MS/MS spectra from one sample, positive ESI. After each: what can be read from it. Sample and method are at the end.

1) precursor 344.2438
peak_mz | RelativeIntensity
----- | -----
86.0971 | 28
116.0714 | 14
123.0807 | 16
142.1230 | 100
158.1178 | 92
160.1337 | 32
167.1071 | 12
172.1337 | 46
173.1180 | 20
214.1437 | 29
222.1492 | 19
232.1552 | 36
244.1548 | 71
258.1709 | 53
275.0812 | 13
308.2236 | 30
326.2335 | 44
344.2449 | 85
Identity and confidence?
Tentative composition C18H34NO5+. This scan alone may not settle the call. Observed at 4.5 min.
Peak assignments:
m/z 344.2449 C18H34NO5+ (precursor)
m/z 326.2335 C18H32NO4+ loss of H2O
m/z 308.2236 C18H30NO3+ loss of 2 H2O
m/z 258.1709 C13H24NO4+ loss of C5H10O
m/z 244.1548 C12H22NO4+
m/z 232.1552 C11H22NO4+
m/z 214.1437 C11H20NO3+
m/z 173.1180 C9H17O3+
m/z 172.1337 C9H18NO2+
m/z 167.1071 C10H15O2+
m/z 160.1337 C8H18NO2+
m/z 158.1178 C8H16NO2+
m/z 142.1230 C8H16NO+
m/z 123.0807 C8H11O+
m/z 116.0714 C5H10NO2+
m/z 86.0971 C5H12N+

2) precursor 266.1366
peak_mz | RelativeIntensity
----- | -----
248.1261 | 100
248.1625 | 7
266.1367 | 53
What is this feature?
Tentative composition C12H21NNaO4+. Observed at 4.5 min.
Peak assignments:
m/z 266.1367 C12H21NNaO4+ (precursor)
m/z 248.1261 C12H19NNaO3+ loss of H2O

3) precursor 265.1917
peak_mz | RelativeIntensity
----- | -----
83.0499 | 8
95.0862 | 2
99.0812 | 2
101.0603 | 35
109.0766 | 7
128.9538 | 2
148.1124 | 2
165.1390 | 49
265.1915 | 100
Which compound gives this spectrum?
Tentative composition C15H25N2O2+. Observed at 4.6 min.
Peak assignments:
m/z 265.1915 C15H25N2O2+ (precursor)
m/z 165.1390 C10H17N2+
m/z 148.1124 C10H14N+
m/z 109.0766 C6H9N2+
m/z 101.0603 C5H9O2+
m/z 99.0812 C6H11O+
m/z 95.0862 C7H11+
m/z 83.0499 C5H7O+

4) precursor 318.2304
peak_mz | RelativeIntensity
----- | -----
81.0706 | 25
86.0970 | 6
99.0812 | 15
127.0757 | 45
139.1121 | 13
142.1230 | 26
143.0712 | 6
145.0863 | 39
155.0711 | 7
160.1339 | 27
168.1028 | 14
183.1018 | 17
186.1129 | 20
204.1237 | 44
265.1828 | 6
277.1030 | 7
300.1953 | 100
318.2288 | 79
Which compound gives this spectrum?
Fragments with one fitting formula: 143.0712 C7H11O3+, 99.0812 C6H11O+, 86.0970 C5H12N+, 81.0706 C6H9+. Observed at 4.8 min.

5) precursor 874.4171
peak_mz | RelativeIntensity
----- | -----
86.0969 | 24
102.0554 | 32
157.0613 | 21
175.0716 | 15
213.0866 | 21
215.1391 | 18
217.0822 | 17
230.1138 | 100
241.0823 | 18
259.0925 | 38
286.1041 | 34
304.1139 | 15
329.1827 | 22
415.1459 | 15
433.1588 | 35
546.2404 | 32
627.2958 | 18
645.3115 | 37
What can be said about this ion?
Likely formula C36H59N9O16 ([M+H]+, ion C36H60N9O16+). Likely class: Carboxylic acids and derivatives. Observed at 3.5 min.
Peak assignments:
m/z 286.1041 C11H16N3O6+
m/z 241.0823 C10H13N2O5+
m/z 230.1138 C9H16N3O4+
m/z 217.0822 C8H13N2O5+
m/z 215.1391 C10H19N2O3+
m/z 213.0866 C7H11N5O3+•
m/z 175.0716 C6H11N2O4+
m/z 157.0613 C6H9N2O3+
m/z 102.0554 C4H8NO2+
m/z 86.0969 C5H12N+

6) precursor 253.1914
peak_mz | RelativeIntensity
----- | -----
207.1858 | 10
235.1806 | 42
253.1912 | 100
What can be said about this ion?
Tentatively 10-(1-methylimidazol-2-yl)decanoic acid, Cn1ccnc1CCCCCCCCCC(=O)O (C14H24N2O2, [M+H]+). Observed at 5.0 min.
Candidates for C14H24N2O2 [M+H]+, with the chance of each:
0.51 10-(1-methylimidazol-2-yl)decanoic acid, Cn1ccnc1CCCCCCCCCC(=O)O
0.49 not listed
Peak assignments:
m/z 253.1912 C14H25N2O2+ (precursor)
m/z 235.1806 C14H23N2O+ loss of H2O
m/z 207.1858 C13H23N2+ loss of CH2O2

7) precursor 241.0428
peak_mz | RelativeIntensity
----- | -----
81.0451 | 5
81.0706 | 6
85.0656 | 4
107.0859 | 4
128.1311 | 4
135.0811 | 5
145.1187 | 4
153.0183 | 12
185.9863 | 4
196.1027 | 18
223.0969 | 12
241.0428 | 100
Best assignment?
Fragments with one fitting formula: 81.0451 C4H5N2+. Observed at 4.1 min.

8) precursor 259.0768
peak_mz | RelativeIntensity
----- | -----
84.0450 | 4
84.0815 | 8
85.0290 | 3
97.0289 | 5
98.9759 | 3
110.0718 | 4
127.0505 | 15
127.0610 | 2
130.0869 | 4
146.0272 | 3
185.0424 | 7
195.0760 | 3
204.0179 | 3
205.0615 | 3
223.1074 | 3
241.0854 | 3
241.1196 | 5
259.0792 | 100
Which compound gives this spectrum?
Fragments with one fitting formula: 130.0869 C6H12NO2+, 127.0505 C5H7N2O2+, 97.0289 C5H5O2+, 85.0290 C4H5O2+, 84.0815 C5H10N+, 84.0450 C4H6NO+. Observed at 0.4 min.

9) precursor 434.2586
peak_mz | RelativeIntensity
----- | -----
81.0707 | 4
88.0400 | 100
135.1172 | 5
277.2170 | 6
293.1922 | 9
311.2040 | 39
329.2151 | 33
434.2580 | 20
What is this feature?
Candidate ion formulas, none certain: C21H40NO6S+ (score 0.13, explains 84%). Fragments with one fitting formula: 135.1172 C10H15+, 88.0400 C3H6NO2+. Observed at 4.6 min.

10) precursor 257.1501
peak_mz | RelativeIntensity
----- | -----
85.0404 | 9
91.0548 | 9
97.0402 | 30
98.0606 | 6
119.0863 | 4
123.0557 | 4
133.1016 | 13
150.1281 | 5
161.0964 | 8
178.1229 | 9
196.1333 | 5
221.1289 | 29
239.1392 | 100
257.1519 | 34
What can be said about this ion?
Tentatively O=C(O)CCCCCCC1OCC2NC(=O)NC21 (C12H20N2O4, [M+H]+). Observed at 3.8 min.
Candidates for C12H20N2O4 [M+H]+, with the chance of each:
0.56 O=C(O)CCCCCCC1OCC2NC(=O)NC21
0.44 not listed
Peak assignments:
m/z 257.1519 C12H21N2O4+ (precursor)
m/z 239.1392 C12H19N2O3+ loss of H2O
m/z 221.1289 C12H17N2O2+ loss of 2 H2O
m/z 196.1333 C11H18NO2+ loss of CH3NO2
m/z 178.1229 C11H16NO+ loss of CH5NO3
m/z 161.0964 C11H13O+ loss of CH8N2O3
m/z 150.1281 C10H16N+
m/z 133.1016 C10H13+
m/z 123.0557 C6H7N2O+
m/z 119.0863 C9H11+
m/z 98.0606 C5H8NO+
m/z 97.0402 C4H5N2O+
m/z 91.0548 C7H7+
m/z 85.0404 C3H5N2O+

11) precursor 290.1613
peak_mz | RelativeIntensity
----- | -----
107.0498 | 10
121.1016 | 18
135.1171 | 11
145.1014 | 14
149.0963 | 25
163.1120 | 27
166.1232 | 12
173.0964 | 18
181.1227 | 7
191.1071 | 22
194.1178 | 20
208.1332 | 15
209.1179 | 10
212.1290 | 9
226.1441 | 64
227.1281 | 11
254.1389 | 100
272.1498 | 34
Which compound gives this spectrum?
Candidate ion formulas, none certain: C13H24NO6+ (score 0.74, explains 100%). Top candidate: [M+H]+ of C13H23NO6. Under C13H24NO6+: fragment formulas: 272.1498 C13H22NO5+, 254.1389 C13H20NO4+, 227.1281 C12H19O4+, 226.1441 C12H20NO3+, 212.1290 C11H18NO3+, 209.1179 C12H17O3+, 208.1332 C12H18NO2+, 194.1178 C11H16NO2+, 191.1071 C12H15O2+, 181.1227 C11H17O2+, 173.0964 C12H13O+, 166.1232 C10H16NO+, 163.1120 C11H15O+, 149.0963 C10H13O+, 145.1014 C11H13+, 135.1171 C10H15+, 121.1016 C9H13+, 107.0498 C7H7O+. Observed at 4.1 min.

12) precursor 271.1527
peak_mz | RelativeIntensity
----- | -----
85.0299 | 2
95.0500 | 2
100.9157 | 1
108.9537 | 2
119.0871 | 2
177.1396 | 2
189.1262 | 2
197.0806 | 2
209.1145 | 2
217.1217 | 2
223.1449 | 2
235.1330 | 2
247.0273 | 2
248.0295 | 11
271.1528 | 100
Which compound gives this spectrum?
Neutral losses: 2 H2O to 235.1330, 3 H2O to 217.1217. Observed at 4.1 min.

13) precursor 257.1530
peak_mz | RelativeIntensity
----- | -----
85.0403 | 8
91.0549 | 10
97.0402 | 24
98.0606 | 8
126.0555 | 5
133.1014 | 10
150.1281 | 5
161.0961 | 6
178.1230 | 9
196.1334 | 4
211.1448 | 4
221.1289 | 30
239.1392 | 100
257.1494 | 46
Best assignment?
Fragments with one fitting formula: 150.1281 C10H16N+, 133.1014 C10H13+, 91.0549 C7H7+. Observed at 3.8 min.

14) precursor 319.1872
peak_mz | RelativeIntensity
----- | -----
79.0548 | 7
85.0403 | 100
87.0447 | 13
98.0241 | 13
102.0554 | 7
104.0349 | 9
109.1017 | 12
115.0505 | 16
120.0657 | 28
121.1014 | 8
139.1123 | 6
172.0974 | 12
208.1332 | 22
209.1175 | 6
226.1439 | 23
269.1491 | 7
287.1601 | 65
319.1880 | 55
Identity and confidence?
Candidate ion formulas, none certain: C14H27N2O6+ (score 0.33, explains 93%). Fragments with one fitting formula: 139.1123 C9H15O+, 121.1014 C9H13+, 120.0657 C4H10NO3+, 115.0505 C4H7N2O2+, 109.1017 C8H13+, 104.0349 C3H6NO3+, 102.0554 C4H8NO2+, 98.0241 C4H4NO2+, 87.0447 C4H7O2+, 85.0403 C3H5N2O+, 79.0548 C6H7+. Observed at 3.9 min.

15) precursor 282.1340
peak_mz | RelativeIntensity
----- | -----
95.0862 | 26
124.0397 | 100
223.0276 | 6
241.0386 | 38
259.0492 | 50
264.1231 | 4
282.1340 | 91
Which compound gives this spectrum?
Tentative composition C14H20NO5+. Observed at 3.2 min.
Peak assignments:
m/z 282.1340 C14H20NO5+ (precursor)
m/z 264.1231 C14H18NO4+ loss of H2O
m/z 124.0397 C6H6NO2+
m/z 95.0862 C7H11+

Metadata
Sample origin: Mus musculus
Acquired on: Q Exactive
Preparation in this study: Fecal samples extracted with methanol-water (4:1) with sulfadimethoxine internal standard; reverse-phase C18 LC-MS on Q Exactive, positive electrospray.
Material: feces
Treatment: iron-enriched diet (0.6% Fe)
Extract: methanol-water (4:1)
Method: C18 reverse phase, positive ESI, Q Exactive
Health: healthy
Time: day 75
Project: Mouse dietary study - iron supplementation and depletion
Tags: Dietary study, iron, metals
